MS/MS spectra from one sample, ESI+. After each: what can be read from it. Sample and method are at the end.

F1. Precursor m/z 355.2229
SMALL PEAKS	72.0816 110.0719 112.0762 126.0554 [C6H8NO2+] 128.0711 196.0969 240.1594 [C13H22NO3+ (C5H9NO2 lost)] 274.1809 [C17H24NO2+ (CH7NO3 lost)] 337.2149
MID-SIZE PEAKS	70.0660 [C4H8N+] 86.0608 [C4H8NO+] 86.0972 [C5H12N+] 98.0607 [C5H8NO+] 116.0712 [C5H10NO2+] 124.0762 [C7H10NO+] 208.1339 [C12H18NO2+ (C6H13NO3 lost)] 210.1492 [C12H20NO2+ (C6H11NO3 lost)] 214.1081 [C10H16NO4+ (C8H15NO lost)] 228.1602 [C12H22NO3+ (C6H9NO2 lost)] 232.1181 [C10H18NO5+ (C8H13N lost)] 234.1494 [C14H20NO2+ (C4H11NO3 lost)]
BIG PEAKS	82.0659 [C5H8N+] 84.0815 [C5H10N+] 88.0764 [C4H10NO+] 130.0867 [C6H12NO2+] 291.2074 [C17H27N2O2+ (CH2O2 + H2O lost)] 309.2181 [C17H29N2O3+ (CH2O2 lost)] 355.2242 [precursor]
Assignment: Ion formula C18H31N2O5+; adduct and structure open. A better scan would help confirm this. Elutes at 9.6 min.

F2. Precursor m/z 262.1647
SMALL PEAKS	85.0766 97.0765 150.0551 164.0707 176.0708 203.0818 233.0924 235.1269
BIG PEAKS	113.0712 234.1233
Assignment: Ion formula probably C12H24NO5+. A better scan would help confirm this. Much of the strong signal is not assigned to this ion. Elutes at 9.5 min.

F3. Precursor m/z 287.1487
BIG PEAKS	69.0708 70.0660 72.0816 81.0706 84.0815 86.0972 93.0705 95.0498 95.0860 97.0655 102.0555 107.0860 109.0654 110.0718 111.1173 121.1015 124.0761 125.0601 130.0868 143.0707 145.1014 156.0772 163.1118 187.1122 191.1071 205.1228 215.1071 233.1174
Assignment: Precursor loses 3 H2O to 233.1174, C6H8O6 to 111.1173, C6H12O6 to 107.0860. By mass alone: 156.0772 C6H10N3O2+, 121.1015 C9H13+, 111.1173 C8H15+, 109.0654 C7H9O+, 107.0860 C8H11+, 102.0555 C4H8NO2+, 97.0655 C6H9O+, 95.0860 C7H11+, 95.0498 C6H7O+, 93.0705 C7H9+, 86.0972 C5H12N+, 84.0815 C5H10N+, 81.0706 C6H9+, 72.0816 C4H10N+, 70.0660 C4H8N+, 69.0708 C5H9+. Possible markers: 86.0972 (leucine or isoleucine immonium), 84.0815 (lysine or pipecolate immonium), 70.0660 (proline immonium). Elutes at 9.6 min.

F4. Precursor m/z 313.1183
SMALL PEAKS	130.0654 [C9H8N+ (C8H9NO4 lost)] 136.0396 [C7H6NO2+ (C10H11NO2 lost)] 144.0811 166.0501 166.0866 [C9H12NO2+ (C8H5NO2 lost)] 170.0603 [C11H8NO+ (C6H9NO3 lost)] 182.0453 196.0608 267.1134
MID-SIZE PEAKS	138.0551 [C7H8NO2+ (C10H9NO2 lost)] 146.0603 [C9H8NO+ (C8H9NO3 lost)]
BIG PEAKS	120.0812 [C8H10N+ (C9H7NO4 lost)] 126.0553 [C6H8NO2+ (C11H9NO2 lost)] 184.0608 [C8H10NO4+ (C9H7N lost)] 188.0708 [C11H10NO2+ (C6H7NO2 lost)] 313.1184 [precursor]
Assignment: Tentatively Calipyridone C, Cc1cc(O)cc(=O)n1C(Cc1c[nH]c2ccccc12)C(=O)O or a related isomer (C17H16N2O4, [M+H]+). Elutes at 9.6 min.
Possible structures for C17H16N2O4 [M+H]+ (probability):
  Calipyridone C, Cc1cc(O)cc(=O)n1C(Cc1c[nH]c2ccccc12)C(=O)O (49%)
  2-(2,6-dihydroxyanilino)-3-(1H-indol-3-yl)propanoic acid, O=C(O)C(Cc1c[nH]c2ccccc12)Nc1c(O)cccc1O (3%)
  something else (48%)

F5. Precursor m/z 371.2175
SMALL PEAKS	72.0816 224.1286 [C12H18NO3+ (C6H13NO3 lost)] 262.1799 268.9789 272.1648 286.0100 299.0627 353.1146 355.0710
MID-SIZE PEAKS	70.0660 [C4H8N+] 86.0971 [C5H12N+] 110.0718 116.0711 [C5H10NO2+] 130.0865 [C6H12NO2+] 133.0862 [C6H13O3+] 156.0770 201.1137 [C10H17O4+ (C8H14N2O2 lost)] 371.2131
BIG PEAKS	73.0476 82.0658 [C5H8N+] 84.0814 [C5H10N+] 89.0603 [C4H9O2+] 91.0580 216.1387 285.0102 289.1916 [C17H25N2O2+ (CH6O4 lost)] 307.2021 [C17H27N2O3+ (CH2O2 + H2O lost)] 353.2078 [C18H29N2O5+ (H2O lost)]
Assignment: Ion formula probably C18H31N2O6+. Elutes at 9.6 min.

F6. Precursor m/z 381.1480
MID-SIZE PEAKS	72.0816 [C4H10N+] 83.0499 [C5H7O+] 84.0815 [C5H10N+] 147.1172 [C11H15+] 174.1281 [C12H16N+] 175.1119 [C12H15O+] 187.1445 [C9H19N2O2+ (C9H6O3S lost)] 189.0334 193.1226 [C12H17O2+ (C6H8N2O3S lost)] 220.1337 [C13H18NO2+ (C5H7NO3S lost)] 232.1156 [C14H18NS+ (C4H7NO5 lost)] 240.0566 [C10H12N2O3S+•] 267.0804 [C12H15N2O3S+ (C6H10O2 lost)] 278.1211 [C15H20NO2S+ (C3H5NO3 lost)] 317.1096 [C17H19NO3S+•]
BIG PEAKS	116.0169 [C4H6NOS+] 144.0117 [C5H6NO2S+] 162.0223 [C5H8NO3S+] 202.1232 [C13H16NO+ (C5H9NO4S lost)] 203.0490 235.0793 [C13H15O2S+ (C5H10N2O3 lost)] 260.1107 [C15H18NOS+ (C3H7NO4 lost)] 307.0755 [C14H15N2O4S+ (C4H10O lost)] 325.0860 [C14H17N2O5S+ (C4H8 lost)] 335.1426 [C17H23N2O3S+ (CH2O2 lost)] 345.1275 [C18H21N2O3S+ (2 H2O lost)] 363.1379 [C18H23N2O4S+ (H2O lost)] 381.1485 [precursor]
Assignment: Ion C18H25N2O5S+, likely [M+H]+ of C18H24N2O5S; structure open. Elutes at 9.6 min.

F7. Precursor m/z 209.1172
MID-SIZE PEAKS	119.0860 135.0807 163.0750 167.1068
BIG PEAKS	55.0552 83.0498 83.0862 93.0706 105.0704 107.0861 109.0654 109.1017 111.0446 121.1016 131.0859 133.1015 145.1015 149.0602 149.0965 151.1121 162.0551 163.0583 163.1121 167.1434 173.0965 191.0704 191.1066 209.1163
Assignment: Precursor loses H2O to 191.1066, CH2O2 to 163.1121, C2H4O2 to 149.0965, CH2O2 + H2O to 145.1015. By mass alone: 145.1015 C11H13+, 133.1015 C10H13+, 131.0859 C10H11+, 121.1016 C9H13+, 119.0860 C9H11+, 111.0446 C6H7O2+, 109.1017 C8H13+, 109.0654 C7H9O+, 107.0861 C8H11+, 105.0704 C8H9+, 93.0706 C7H9+, 83.0862 C6H11+, 83.0498 C5H7O+, 55.0552 C4H7+. Elutes at 9.5 min.

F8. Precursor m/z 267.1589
MID-SIZE PEAKS	71.0500 [C4H7O+ (C11H16O3 lost)] 81.0706 [C6H9+ (C9H14O4 lost)] 83.0862 [C6H11+ (C9H12O4 lost)] 93.0705 [C7H9+ (C8H14O4 lost)] 95.0861 [C7H11+ (C8H12O4 lost)] 105.0704 [C8H9+ (C7H14O4 lost)] 113.0601 [C6H9O2+ (C9H14O2 lost)] 119.0859 [C9H11+ (C6H12O4 lost)] 121.1016 [C9H13+ (C6H10O4 lost)] 123.0809 [C8H11O+ (C7H12O3 lost)] 133.1015 [C10H13+ (C5H10O4 lost)] 135.0807 [C9H11O+ (C6H12O3 lost)] 145.1015 [C11H13+ (C4H10O4 lost)] 147.1171 [C11H15+ (C4H8O4 lost)] 149.0964 [C10H13O+ (C5H10O3 lost)] 159.1171 [C12H15+ (C3H8O4 lost)] 161.1327 [C12H17+ (C3H6O4 lost)] 171.1171 [C13H15+ (C2H8O4 lost)] 189.1277 [C13H17O+ (C2H6O3 lost)] 203.1433 [C14H19O+ (CH2O2 + H2O lost)] 221.1535 [C14H21O2+ (CH2O2 lost)] 231.1383 [C15H19O2+ (2 H2O lost)] 249.1485 [C15H21O3+ (H2O lost)] 267.1613 [precursor]
BIG PEAKS	95.0498 [C6H7O+ (C9H16O3 lost)] 107.0860 [C8H11+ (C7H12O4 lost)] 109.0653 [C7H9O+ (C8H14O3 lost)] 139.0504
Assignment: Ion C15H23O4+, likely [M+H]+ of C15H22O4; structure open. Elutes at 9.5 min.

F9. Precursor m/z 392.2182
SMALL PEAKS	69.0707 84.0814 86.0607 [C4H8NO+] 113.0713 116.0710 [C5H10NO2+] 142.1229 [C8H16NO+] 149.0236 [C8H5O3+] 181.1339 [C10H17N2O+] 183.1133 227.1395
MID-SIZE PEAKS	70.0659 [C4H8N+] 120.0811 [C8H10N+] 155.1181 [C8H15N2O+] 166.0865 [C9H12NO2+]
BIG PEAKS	86.0970 [C5H12N+] 88.0763 [C4H10NO+] 98.0969 [C6H12N+] 171.1494 [C9H19N2O+] 199.1444 [C10H19N2O2+ (C10H11NO3 lost)]
Assignment: Ion formula probably C20H30N3O5+. Elutes at 9.6 min.

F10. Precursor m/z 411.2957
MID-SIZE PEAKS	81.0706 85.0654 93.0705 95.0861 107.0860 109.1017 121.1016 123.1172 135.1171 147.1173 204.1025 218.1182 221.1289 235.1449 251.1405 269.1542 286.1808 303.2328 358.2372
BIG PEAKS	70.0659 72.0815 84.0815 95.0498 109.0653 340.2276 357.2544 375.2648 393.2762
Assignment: By mass alone: 147.1173 C11H15+, 135.1171 C10H15+, 123.1172 C9H15+, 121.1016 C9H13+, 109.1017 C8H13+, 107.0860 C8H11+, 95.0861 C7H11+, 95.0498 C6H7O+, 93.0705 C7H9+, 85.0654 C5H9O+, 84.0815 C5H10N+, 81.0706 C6H9+, 72.0815 C4H10N+, 70.0659 C4H8N+. Possible markers: 84.0815 (lysine or pipecolate immonium), 70.0659 (proline immonium). Elutes at 9.6 min.

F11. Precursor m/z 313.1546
SMALL PEAKS	130.0653 136.0395 138.0550 166.0865 [C9H12NO2+ (C9H9NO lost)] 170.0601 182.0452 196.0607 267.1133
MID-SIZE PEAKS	146.0602 [C9H8NO+ (C9H13NO2 lost)]
BIG PEAKS	120.0811 [C8H10N+ (C10H11NO3 lost)] 126.0552 [C6H8NO2+ (C12H13NO lost)] 184.0607 188.0707 [C11H10NO2+ (C7H11NO lost)]
Assignment: Ion C18H21N2O3+, likely [M+H]+ of C18H20N2O3; structure open. Elutes at 9.6 min.
Possible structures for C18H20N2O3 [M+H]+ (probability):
  Phe-Phe, NC(Cc1ccccc1)C(=O)NC(Cc1ccccc1)C(=O)O (39%)
  something else (61%)

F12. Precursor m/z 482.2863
SMALL PEAKS	70.0660 [C4H8N+] 72.0816 [C4H10N+] 84.0815 [C5H10N+] 86.0971 [C5H12N+] 102.0555 [C4H8NO2+] 112.0876 [C5H10N3+] 116.0711 [C5H10NO2+] 120.0812 [C8H10N+] 130.0866 [C6H12NO2+] 194.0946 206.0947 [C12H14O3+•] 213.1238 [C10H17N2O3+] 216.1137 [C12H14N3O+] 224.1048 [C10H14N3O3+] 249.0876 [C12H13N2O4+] 255.1347 [C12H19N2O4+] 269.0595 291.1959 [C18H27O3+ (C6H13N3O4 lost)] 337.1869 339.1822 [C18H27O6+ (C6H13N3O lost)] 384.2140 [C18H30N3O6+ (C6H10O lost)] 418.2732 [C23H36N3O4+ (CH2O2 + H2O lost)] 438.2980 [C23H40N3O5+ (CO2 lost)]
MID-SIZE PEAKS	110.0718 [C5H8N3+] 156.0771 [C6H10N3O2+] 436.2819 [C23H38N3O5+ (CH2O2 lost)] 464.2774 [C24H38N3O6+ (H2O lost)]
BIG PEAKS	482.2876 [precursor]
Assignment: Ion C24H40N3O7+, likely [M+H]+ of C24H39N3O7; structure open. Class: Carboxylic acids and derivatives. Elutes at 9.6 min.

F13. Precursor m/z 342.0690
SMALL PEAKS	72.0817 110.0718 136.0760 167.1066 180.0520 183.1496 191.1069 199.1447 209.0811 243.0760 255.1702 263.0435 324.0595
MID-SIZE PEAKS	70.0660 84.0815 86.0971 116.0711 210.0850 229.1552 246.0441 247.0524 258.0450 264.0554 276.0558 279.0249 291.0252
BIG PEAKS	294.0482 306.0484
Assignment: Precursor loses 2 H2O to 306.0484. By mass alone: 116.0711 C5H10NO2+, 86.0971 C5H12N+, 84.0815 C5H10N+, 70.0660 C4H8N+. Elutes at 9.5 min.

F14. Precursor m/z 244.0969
SMALL PEAKS	72.0816 84.0451 [C4H6NO+ (C10H8O2 lost)] 101.0603 [C5H9O2+ (C9H5NO lost)] 105.0704 [C8H9+ (C6H5NO3 lost)] 111.0444 [C6H7O2+ (C8H7NO lost)] 119.0860 [C9H11+ (C5H3NO3 lost)] 133.1012 149.0961 161.0963 [C11H13O+ (C3HNO2 lost)] 163.1124 165.0913 179.1072 209.1173 225.1254
MID-SIZE PEAKS	84.0815 103.0548 [C8H7+ (C6H7NO3 lost)] 107.0497 [C7H7O+ (C7H7NO2 lost)] 116.0710 149.0599 [C9H9O2+ (C5H5NO lost)] 167.1069 197.1295 226.1077
BIG PEAKS	70.0660 [C4H8N+ (C10H6O3 lost)] 86.0971 96.0450 [C5H6NO+ (C9H8O2 lost)] 131.0494 [C9H7O+ (C5H7NO2 lost)] 198.1130 244.0971 [precursor]
Assignment: Ion formula probably C14H14NO3+. Elutes at 9.5 min.
Possible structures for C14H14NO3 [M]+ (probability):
  2-(3-hydroxypyridin-1-ium-1-yl)-3-phenylpropanoate, O=C(O)C(Cc1ccccc1)[n+]1cccc(O)c1 (38%)
  something else (62%)

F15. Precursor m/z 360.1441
MID-SIZE PEAKS	86.0970 [C5H12N+] 149.0599 [C9H9O2+] 201.1235
BIG PEAKS	120.0810 [C8H10N+] 165.0547 [C9H9O3+ (C10H13NO3 lost)] 166.0862 [C9H12NO2+ (C10H10O4 lost)] 195.0652 [C10H11O4+ (C9H11NO2 lost)]
Assignment: Ion C19H22NO6+, likely [M+H]+ of C19H21NO6; structure open. Elutes at 9.5 min.

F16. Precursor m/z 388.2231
MID-SIZE PEAKS	72.0816 [C4H10N+] 84.0451 [C4H6NO+] 85.0291 [C4H5O2+] 86.0971 [C5H12N+] 116.0710 [C5H10NO2+] 121.1014 [C9H13+] 130.0866 [C6H12NO2+] 133.1012 [C10H13+] 135.0806 [C9H11O+] 167.1185 [C9H15N2O+] 177.1128 224.0555 246.1703 [C12H24NO4+ (C9H6N2 lost)] 302.1953 370.2597
BIG PEAKS	70.0659 [C4H8N+] 84.0815 [C5H10N+] 89.0603 110.0717 [C5H8N3+] 133.0862 137.0963 [C9H13O+] 150.0915 [C9H12NO+] 152.0821 [C7H10N3O+] 156.0770 [C6H10N3O2+] 162.0552 [C9H8NO2+] 180.0773 [C8H10N3O2+] 198.0878 [C8H12N3O3+ (C13H18O lost)] 388.2272 [precursor]
Assignment: Ion formula probably C21H30N3O4+. Elutes at 9.5 min.

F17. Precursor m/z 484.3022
SMALL PEAKS	72.0816 [C4H10N+] 83.0612 95.0611 [C5H7N2+] 112.0875 [C5H10N3+] 114.0665 120.0812 [C8H10N+] 124.0873 128.0712 130.0868 [C6H12NO2+] 151.1122 293.2122 [C18H29O3+ (C6H13N3O4 lost)] 304.2643 [C20H34NO+ (C4H8N2O6 lost)] 308.1974 [C16H26N3O3+ (C8H16O4 lost)] 336.1923 [C17H26N3O4+ (C7H16O3 lost)] 420.2863 440.3150
MID-SIZE PEAKS	70.0660 [C4H8N+] 84.0815 [C5H10N+] 86.0972 [C5H12N+] 116.0711 [C5H10NO2+] 282.1820 [C14H24N3O3+] 354.2034 [C17H28N3O5+ (C7H14O2 lost)] 438.2974 [C23H40N3O5+ (CH2O2 lost)] 448.2813 [C24H38N3O5+ (2 H2O lost)] 466.2935 [C24H40N3O6+ (H2O lost)]
BIG PEAKS	110.0718 [C5H8N3+] 156.0772 [C6H10N3O2+] 484.3033 [precursor]
Assignment: Ion formula probably C24H42N3O7+. Another ion of the same compound would help confirm this. Elutes at 9.6 min.

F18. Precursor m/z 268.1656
SMALL PEAKS	93.0706 [C7H9+ (C6H13N3O3 lost)] 119.0860 120.0812 [C8H10N+ (C5H12N2O3 lost)] 145.1016 [C11H13+ (C2H9N3O3 lost)] 152.0710 206.1010
MID-SIZE PEAKS	72.0818 [C4H10N+ (C9H12N2O3 lost)] 81.0706 [C6H9+ (C7H13N3O3 lost)] 84.0815 [C5H10N+ (C8H12N2O3 lost)] 85.0293 [C4H5O2+ (C9H17N3O lost)] 86.0971 [C5H12N+ (C8H10N2O3 lost)] 90.0556 [C3H8NO2+ (C10H14N2O lost)] 95.0498 [C6H7O+ (C7H15N3O2 lost)] 109.0655 [C7H9O+ (C6H13N3O2 lost)] 110.0721 [C5H8N3+ (C8H14O3 lost)] 114.0669 [C4H8N3O+ (C9H14O2 lost)] 116.0712 [C5H10NO2+ (C8H12N2O lost)] 124.0397 [C6H6NO2+ (C7H16N2O lost)] 137.0966 [C9H13O+ (C4H9N3O2 lost)] 154.0866 [C8H12NO2+ (C5H10N2O lost)] 222.1132 [C12H16NO3+ (CH6N2 lost)] 250.1083 250.1426
BIG PEAKS	69.0708 [C5H9+ (C8H13N3O3 lost)] 70.0660 [C4H8N+ (C9H14N2O3 lost)] 126.0918 [C7H12NO+ (C6H10N2O2 lost)] 132.0772 [C4H10N3O2+ (C9H12O lost)] 268.1648 [precursor]
Assignment: Ion C13H22N3O3+, likely [M+H]+ of C13H21N3O3; structure open. Class: Carboxylic acids and derivatives. Elutes at 9.5 min.

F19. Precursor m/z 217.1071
SMALL PEAKS	107.0862 [C8H11+ (C2H6O5 lost)] 144.0810
MID-SIZE PEAKS	55.0551 [C4H7+ (C6H10O5 lost)] 69.0707 [C5H9+ (C5H8O5 lost)] 79.0550 [C6H7+ (C4H10O5 lost)] 81.0707 [C6H9+ (C4H8O5 lost)] 83.0499 [C5H7O+ (C5H10O4 lost)] 84.0815 85.0292 [C4H5O2+ (C6H12O3 lost)] 85.0656 [C5H9O+ (C5H8O4 lost)] 89.0604 [C4H9O2+ (C6H8O3 lost)] 93.0705 [C7H9+ (C3H8O5 lost)] 97.0654 [C6H9O+ (C4H8O4 lost)] 101.0603 [C5H9O2+ (C5H8O3 lost)] 111.0812 [C7H11O+ (C3H6O4 lost)] 111.1173 [C8H15+ (C2H2O5 lost)] 123.0809 [C8H11O+ (C2H6O4 lost)] 129.0551 [C6H9O3+ (C4H8O2 lost)] 135.0809 [C9H11O+ (CH6O4 lost)] 141.0551 [C7H9O3+ (C3H8O2 lost)] 153.0914 [C9H13O2+ (CH2O2 + H2O lost)] 163.0757 [C10H11O2+ (3 H2O lost)] 181.0866 [C10H13O3+ (2 H2O lost)] 199.0965 [C10H15O4+ (H2O lost)]
BIG PEAKS	111.0446 [C6H7O2+ (C4H10O3 lost)] 155.0706 [C8H11O3+ (C2H6O2 lost)] 173.0813 [C8H13O4+ (C2H4O lost)] 217.1071 [precursor]
Assignment: Ion C10H17O5+, likely [M+H]+ of C10H16O5; structure open. Elutes at 9.5 min.
Possible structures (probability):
  Lactone G (AA-DEG), O=C1CCCCC(=O)OCCOCCO1 as [M+H]+ (30%)
  bis(2-hydroxyethyl) hexanedioate, O=C(CCCCC(=O)OCCO)OCCO as [M+H-H2O]+ (10%)
  6-[2-(2-hydroxyethoxy)ethoxy]-6-oxohexanoic acid, O=C(O)CCCCC(=O)OCCOCCO as [M+H-H2O]+ (9%)
  something else (51%)

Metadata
Organism or sample type: Mus musculus
Mass spectrometer: Q-Exactive
Preparation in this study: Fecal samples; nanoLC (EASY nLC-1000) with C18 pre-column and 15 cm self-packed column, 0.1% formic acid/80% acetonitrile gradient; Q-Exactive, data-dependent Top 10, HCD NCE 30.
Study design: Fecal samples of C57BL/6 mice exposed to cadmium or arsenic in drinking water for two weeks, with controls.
Method: nanoLC Q-Exactive positive DDA
Strain: C57BL/6
Material: feces
Time: 2 weeks exposure
Medium: drinking water
Title: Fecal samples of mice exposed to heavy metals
